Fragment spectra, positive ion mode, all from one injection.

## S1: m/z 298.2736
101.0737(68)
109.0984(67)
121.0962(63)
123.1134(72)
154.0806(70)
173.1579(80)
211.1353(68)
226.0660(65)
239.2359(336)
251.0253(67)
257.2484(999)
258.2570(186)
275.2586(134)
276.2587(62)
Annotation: Best ion formula, uncertain: C18H36NO2+. (p = 0.89). tR 107 s.
Peaks:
- 239.2359 = C16H31O+ loss of C2H5NO
- 257.2484 = C16H33O2+ loss of C2H3N

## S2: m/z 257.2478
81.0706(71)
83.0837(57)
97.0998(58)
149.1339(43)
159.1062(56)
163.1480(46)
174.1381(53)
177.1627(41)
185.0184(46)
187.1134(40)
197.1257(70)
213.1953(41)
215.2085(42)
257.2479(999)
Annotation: Best ion formula, uncertain: C16H33O2+. A better scan would help confirm this. tR 108 s.

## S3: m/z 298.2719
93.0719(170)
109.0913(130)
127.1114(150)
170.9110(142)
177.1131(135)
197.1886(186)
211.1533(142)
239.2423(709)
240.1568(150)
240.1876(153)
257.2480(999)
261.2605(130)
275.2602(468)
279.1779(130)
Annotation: Best ion formula, uncertain: C18H36NO2+. Some main peaks are unassigned, so the spectrum may be mixed. tR 109 s.

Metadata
Instrument: maXis
Run type: blank
Project: Staphylococcus healthy skin isolates
